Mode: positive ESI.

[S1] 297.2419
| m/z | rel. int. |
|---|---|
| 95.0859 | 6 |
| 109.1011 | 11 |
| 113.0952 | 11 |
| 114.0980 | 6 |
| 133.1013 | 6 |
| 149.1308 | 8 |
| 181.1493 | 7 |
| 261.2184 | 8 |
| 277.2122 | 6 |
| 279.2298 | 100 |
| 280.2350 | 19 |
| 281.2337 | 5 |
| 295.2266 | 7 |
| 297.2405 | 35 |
Ion C18H33O3+, likely [M+H]+ of C18H32O3; structure open. RT = 380 s.
Annotated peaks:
297.2405: C18H33O3+ (precursor)
279.2298: C18H31O2+ loss of H2O
133.1013: C10H13+ loss of C8H20O3
113.0952: C7H13O+ loss of C11H20O2
109.1011: C8H13+ loss of C10H20O3
95.0859: C7H11+

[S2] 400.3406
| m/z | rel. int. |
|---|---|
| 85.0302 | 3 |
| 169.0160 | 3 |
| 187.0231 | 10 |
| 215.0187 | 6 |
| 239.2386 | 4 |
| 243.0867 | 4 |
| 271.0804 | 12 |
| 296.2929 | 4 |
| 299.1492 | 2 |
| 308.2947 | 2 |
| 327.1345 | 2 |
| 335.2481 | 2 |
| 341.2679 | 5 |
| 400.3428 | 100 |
Ion formula probably C23H46NO4+. RT = 380 s

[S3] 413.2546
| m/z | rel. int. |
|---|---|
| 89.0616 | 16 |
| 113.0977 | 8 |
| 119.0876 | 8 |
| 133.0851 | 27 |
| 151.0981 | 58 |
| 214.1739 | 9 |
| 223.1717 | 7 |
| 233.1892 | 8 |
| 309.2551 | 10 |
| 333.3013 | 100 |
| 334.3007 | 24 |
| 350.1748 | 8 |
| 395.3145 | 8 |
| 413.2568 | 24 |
Ion formula probably C19H41O7S+. A better scan would help confirm this. RT = 380 s.
Chance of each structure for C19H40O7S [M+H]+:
2-[2-(2-tridecoxyethoxy)ethoxy]ethyl hydrogen sulfate, CCCCCCCCCCCCCOCCOCCOCCOS(=O)(=O)O: 0.24
something else: 0.76
Annotated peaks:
413.2568: C19H41O7S+ (precursor)
333.3013: C19H41O4+ loss of SO3
233.1892: C16H25O+ loss of C3H16O6S
133.0851: C6H13O3+
119.0876: C6H15S+

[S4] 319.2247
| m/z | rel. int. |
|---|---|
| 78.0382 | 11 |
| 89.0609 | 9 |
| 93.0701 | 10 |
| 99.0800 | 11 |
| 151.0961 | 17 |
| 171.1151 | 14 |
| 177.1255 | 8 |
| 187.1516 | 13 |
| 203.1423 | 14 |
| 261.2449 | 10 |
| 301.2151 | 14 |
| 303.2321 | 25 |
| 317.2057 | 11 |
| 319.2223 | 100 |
Composition C18H32NaO3+; not identified further. Another ion of the same compound would help confirm this. RT = 381 s

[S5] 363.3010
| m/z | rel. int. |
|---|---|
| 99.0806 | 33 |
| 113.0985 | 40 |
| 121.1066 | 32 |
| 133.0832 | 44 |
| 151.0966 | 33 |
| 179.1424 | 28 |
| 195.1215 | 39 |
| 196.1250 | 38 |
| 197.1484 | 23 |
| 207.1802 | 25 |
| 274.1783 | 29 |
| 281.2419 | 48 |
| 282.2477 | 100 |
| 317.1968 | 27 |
Ion formula probably C22H39N2O2+. The call may need more than this one scan. RT = 382 s

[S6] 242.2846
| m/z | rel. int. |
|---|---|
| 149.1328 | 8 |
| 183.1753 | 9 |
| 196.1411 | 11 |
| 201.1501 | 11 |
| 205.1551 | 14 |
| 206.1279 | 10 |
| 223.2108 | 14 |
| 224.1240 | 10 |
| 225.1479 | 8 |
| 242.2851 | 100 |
Ion formula probably C16H36N+. RT = 382 s

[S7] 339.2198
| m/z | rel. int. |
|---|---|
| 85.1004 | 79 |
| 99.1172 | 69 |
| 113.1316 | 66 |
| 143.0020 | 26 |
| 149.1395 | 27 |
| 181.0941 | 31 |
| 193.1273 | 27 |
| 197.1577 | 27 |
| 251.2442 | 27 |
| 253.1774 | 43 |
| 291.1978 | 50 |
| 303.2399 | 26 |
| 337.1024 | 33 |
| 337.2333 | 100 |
Ion formula probably C16H35O5S+. A better scan would help confirm this. RT = 382 s

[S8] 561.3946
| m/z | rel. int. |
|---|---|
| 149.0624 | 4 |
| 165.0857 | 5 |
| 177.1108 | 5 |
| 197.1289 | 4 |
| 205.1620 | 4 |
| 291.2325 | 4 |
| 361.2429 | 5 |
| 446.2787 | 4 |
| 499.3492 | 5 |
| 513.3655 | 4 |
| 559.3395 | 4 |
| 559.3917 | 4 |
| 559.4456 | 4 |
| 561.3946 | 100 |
Composition C28H58NaO9+; not identified further. Another ion of the same compound would help confirm this. RT = 383 s

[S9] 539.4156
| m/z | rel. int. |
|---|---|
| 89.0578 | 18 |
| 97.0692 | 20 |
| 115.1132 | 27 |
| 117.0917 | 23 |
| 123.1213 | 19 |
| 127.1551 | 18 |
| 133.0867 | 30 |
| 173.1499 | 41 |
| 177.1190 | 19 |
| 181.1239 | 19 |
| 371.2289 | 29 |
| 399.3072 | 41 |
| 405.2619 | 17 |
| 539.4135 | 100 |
Composition C28H59O9+; not identified further. A better scan would help confirm this. Some main peaks are unassigned, so the spectrum may be mixed. RT = 383 s

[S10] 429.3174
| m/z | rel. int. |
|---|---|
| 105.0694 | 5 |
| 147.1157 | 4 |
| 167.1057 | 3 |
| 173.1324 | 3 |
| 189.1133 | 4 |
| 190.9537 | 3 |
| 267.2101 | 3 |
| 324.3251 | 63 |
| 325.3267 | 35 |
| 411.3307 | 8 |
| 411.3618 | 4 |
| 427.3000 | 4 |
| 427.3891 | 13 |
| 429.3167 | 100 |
Ion formula probably C22H46NaO6+. Another ion of the same compound would help confirm this. RT = 384 s

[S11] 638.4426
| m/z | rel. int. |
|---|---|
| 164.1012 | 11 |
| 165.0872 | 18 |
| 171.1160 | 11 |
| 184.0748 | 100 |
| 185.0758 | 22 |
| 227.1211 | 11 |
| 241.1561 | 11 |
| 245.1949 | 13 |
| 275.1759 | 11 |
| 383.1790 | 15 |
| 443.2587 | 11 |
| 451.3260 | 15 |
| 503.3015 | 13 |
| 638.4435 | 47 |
Ion formula probably C32H65NO9P+. A better scan would help confirm this. RT = 384 s

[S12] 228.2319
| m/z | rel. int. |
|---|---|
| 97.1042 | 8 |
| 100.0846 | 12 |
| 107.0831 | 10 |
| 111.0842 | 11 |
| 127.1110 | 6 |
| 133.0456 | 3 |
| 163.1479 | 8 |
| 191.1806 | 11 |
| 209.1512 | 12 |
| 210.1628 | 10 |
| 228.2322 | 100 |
Ion formula probably C14H30NO+. A better scan would help confirm this. RT = 385 s

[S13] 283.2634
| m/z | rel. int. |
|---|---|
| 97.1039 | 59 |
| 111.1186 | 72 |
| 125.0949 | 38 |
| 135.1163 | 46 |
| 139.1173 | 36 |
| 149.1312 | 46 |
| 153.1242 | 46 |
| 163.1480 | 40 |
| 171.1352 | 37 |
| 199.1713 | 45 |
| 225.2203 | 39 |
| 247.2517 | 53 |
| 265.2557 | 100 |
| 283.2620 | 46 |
Ion formula probably C18H35O2+. Some main peaks are unassigned, so the spectrum may be mixed. RT = 385 s

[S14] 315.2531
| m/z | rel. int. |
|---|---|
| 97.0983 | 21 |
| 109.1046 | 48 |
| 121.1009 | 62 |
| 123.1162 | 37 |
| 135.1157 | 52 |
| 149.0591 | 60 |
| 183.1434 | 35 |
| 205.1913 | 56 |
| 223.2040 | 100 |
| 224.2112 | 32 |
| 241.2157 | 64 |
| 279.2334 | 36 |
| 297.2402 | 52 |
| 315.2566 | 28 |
Probably MG 15:1, C18H34O4, as [M+H]+. RT = 387 s.
Annotated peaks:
297.2402: C18H33O3+ loss of H2O
279.2334: C18H31O2+ loss of 2 H2O
241.2157: C15H29O2+ loss of C3H6O2
223.2040: C15H27O+ loss of C3H8O3
135.1157: C10H15+ loss of C8H20O4
123.1162: C9H15+ loss of C9H20O4
121.1009: C9H13+ loss of C9H22O4

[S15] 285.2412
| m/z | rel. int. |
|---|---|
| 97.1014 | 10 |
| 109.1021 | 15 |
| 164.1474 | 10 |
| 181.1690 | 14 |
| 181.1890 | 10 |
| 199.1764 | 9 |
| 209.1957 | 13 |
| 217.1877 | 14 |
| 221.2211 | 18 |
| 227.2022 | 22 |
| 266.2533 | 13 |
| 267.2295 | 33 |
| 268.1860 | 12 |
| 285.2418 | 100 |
Ion C17H33O3+, likely [M+H]+ of C17H32O3; structure open. RT = 388 s

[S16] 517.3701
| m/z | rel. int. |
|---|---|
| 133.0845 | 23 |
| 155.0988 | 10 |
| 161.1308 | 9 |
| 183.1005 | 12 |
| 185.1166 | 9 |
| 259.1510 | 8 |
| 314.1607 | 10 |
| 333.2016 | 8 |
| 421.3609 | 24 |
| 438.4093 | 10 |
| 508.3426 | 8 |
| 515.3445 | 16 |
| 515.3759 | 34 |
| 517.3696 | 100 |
Composition C26H54NaO8+; not identified further. Another ion of the same compound would help confirm this. RT = 388 s

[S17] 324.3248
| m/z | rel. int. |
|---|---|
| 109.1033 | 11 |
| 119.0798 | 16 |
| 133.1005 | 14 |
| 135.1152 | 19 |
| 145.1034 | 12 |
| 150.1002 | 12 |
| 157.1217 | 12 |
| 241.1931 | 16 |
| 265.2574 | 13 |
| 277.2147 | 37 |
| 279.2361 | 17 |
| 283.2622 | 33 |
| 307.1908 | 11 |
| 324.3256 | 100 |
Ion formula probably C21H42NO+. A better scan would help confirm this. Some main peaks are unassigned, so the spectrum may be mixed. RT = 389 s

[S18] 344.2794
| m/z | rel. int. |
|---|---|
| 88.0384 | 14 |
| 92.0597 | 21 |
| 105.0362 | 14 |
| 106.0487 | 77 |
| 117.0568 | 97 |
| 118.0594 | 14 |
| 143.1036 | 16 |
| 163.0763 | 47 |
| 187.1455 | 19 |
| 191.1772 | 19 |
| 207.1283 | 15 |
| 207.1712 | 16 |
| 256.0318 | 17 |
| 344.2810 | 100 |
Ion formula probably C19H38NO4+. RT = 391 s.
Annotated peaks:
344.2810: C19H38NO4+ (precursor)
163.0763: C10H11O2+ loss of C9H27NO2
106.0487: C3H8NO3+
88.0384: C3H6NO2+

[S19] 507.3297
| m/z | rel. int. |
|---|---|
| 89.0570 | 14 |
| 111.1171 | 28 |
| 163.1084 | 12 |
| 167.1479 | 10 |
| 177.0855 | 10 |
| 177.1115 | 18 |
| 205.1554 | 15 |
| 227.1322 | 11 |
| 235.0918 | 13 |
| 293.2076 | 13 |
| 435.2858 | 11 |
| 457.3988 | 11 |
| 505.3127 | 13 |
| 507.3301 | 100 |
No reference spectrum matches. No confident formula. By mass alone: 111.1171 C8H15+. RT = 391 s

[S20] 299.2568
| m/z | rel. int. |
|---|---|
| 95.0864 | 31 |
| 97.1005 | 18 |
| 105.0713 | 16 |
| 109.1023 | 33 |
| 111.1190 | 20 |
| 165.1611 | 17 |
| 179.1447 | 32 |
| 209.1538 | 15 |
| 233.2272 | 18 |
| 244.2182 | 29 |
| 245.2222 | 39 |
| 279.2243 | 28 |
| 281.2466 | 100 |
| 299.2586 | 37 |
Composition C18H35O3+; not identified further. RT = 392 s

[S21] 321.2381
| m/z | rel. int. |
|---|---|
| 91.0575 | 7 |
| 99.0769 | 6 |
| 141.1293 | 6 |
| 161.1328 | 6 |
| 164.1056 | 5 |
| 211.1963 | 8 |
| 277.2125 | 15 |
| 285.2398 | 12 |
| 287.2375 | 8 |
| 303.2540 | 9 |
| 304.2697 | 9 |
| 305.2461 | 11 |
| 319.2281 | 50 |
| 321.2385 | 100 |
Ion formula probably C18H34NaO3+. A better scan would help confirm this. RT = 392 s

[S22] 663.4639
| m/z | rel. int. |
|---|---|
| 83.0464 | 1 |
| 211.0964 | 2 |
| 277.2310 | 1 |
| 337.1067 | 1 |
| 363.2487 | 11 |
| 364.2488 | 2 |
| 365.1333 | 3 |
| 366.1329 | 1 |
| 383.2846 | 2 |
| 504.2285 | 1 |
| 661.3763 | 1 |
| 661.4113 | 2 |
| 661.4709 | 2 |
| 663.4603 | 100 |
Ion formula probably C33H68NaO11+. Another ion of the same compound would help confirm this. RT = 392 s

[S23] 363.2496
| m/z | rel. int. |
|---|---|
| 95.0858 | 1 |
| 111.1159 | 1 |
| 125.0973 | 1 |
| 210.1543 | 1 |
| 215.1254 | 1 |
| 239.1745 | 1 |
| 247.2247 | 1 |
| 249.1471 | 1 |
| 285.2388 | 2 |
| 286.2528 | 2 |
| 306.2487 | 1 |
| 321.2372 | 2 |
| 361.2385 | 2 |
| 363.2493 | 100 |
Ion formula probably C22H35O4+. A better scan would help confirm this. RT = 393 s

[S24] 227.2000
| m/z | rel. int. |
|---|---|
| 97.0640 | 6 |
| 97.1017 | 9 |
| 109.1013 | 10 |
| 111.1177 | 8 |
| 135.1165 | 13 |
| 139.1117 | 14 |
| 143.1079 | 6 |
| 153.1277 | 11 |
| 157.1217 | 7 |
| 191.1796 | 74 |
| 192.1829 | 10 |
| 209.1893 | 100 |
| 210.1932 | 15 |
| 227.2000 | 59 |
Tentatively delta-Tetradecalactone, CCCCCCCCCC1CCCC(=O)O1 or a related isomer (C14H26O2, [M+H]+). Class: Lactones. RT = 394 s.
Chance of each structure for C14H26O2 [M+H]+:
delta-Tetradecalactone, CCCCCCCCCC1CCCC(=O)O1: 0.36
gamma-Tetradecalactone, CCCCCCCCCCC1CCC(=O)O1: 0.07
8-heptyloxocan-2-one, CCCCCCCC1CCCCCC(=O)O1: 0.04
something else: 0.53
Annotated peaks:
227.2000: C14H27O2+ (precursor)
209.1893: C14H25O+ loss of H2O
191.1796: C14H23+ loss of 2 H2O
157.1217: C9H17O2+ loss of C5H10
153.1277: C10H17O+ loss of C4H10O
139.1117: C9H15O+ loss of C5H12O
111.1177: C8H15+ loss of C6H12O2
109.1013: C8H13+ loss of C6H14O2
97.1017: C7H13+ loss of C7H14O2
97.0640: C6H9O+ loss of C8H18O

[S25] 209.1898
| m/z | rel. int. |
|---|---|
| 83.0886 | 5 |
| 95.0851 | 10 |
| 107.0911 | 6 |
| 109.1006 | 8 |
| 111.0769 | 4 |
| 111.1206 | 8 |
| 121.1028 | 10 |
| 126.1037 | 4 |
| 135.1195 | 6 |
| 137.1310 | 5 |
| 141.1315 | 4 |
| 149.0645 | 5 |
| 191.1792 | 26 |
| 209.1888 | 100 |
Ion C14H25O+, likely [M+H]+ of C14H24O; structure open. RT = 394 s

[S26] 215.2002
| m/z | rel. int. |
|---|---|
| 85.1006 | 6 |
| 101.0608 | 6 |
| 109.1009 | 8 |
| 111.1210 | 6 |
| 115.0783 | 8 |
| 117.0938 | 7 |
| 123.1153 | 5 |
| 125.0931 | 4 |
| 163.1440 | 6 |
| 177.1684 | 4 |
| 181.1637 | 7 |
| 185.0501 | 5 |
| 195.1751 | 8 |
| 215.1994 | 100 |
Ion C13H27O2+, likely [M+H]+ of C13H26O2; structure open. RT = 394 s

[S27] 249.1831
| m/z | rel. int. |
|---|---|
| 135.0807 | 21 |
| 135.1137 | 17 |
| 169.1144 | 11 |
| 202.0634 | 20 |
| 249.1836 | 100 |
Composition C14H26NaO2+; not identified further. Another ion of the same compound would help confirm this. RT = 395 s

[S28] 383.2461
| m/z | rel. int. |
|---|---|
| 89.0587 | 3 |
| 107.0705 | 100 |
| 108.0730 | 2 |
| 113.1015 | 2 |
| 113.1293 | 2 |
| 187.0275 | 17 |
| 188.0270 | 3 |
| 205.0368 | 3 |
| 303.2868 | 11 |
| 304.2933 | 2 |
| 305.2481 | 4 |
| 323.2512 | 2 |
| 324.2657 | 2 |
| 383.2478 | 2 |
Likely 2-(2-tetradecoxyethoxy)ethyl hydrogen sulfate, CCCCCCCCCCCCCCOCCOCCOS(=O)(=O)O or a close isomer (C18H38O6S, [M+H]+). Class: Organic sulfuric acids and derivatives. RT = 396 s.
Chance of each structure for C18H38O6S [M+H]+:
2-(2-tetradecoxyethoxy)ethyl hydrogen sulfate, CCCCCCCCCCCCCCOCCOCCOS(=O)(=O)O: 0.74
something else: 0.26
Annotated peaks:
383.2478: C18H39O6S+ (precursor)
303.2868: C18H39O3+ loss of SO3
187.0275: C4H11O6S+ loss of C14H28
107.0705: C4H11O3+

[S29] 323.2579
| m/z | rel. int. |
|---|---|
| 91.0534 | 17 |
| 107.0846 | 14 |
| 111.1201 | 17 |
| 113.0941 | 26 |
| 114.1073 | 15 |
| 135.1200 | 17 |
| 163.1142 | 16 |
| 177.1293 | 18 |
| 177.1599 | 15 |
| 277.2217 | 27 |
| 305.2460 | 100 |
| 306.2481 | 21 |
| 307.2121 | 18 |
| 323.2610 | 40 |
Ion C20H35O3+, likely [M+H]+ of C20H34O3; structure open. Some main peaks are unassigned, so the spectrum may be mixed. RT = 396 s

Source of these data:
Organism: Homo sapiens
Instrument: maXis
Preparation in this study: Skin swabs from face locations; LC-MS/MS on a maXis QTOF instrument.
Run details: treatment: Colgate facial cleanser; time: day 1, 24 hours after first use; material: facial skin swab
Dataset: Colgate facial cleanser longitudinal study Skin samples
Keywords: Facial cleanser, skin, temporal
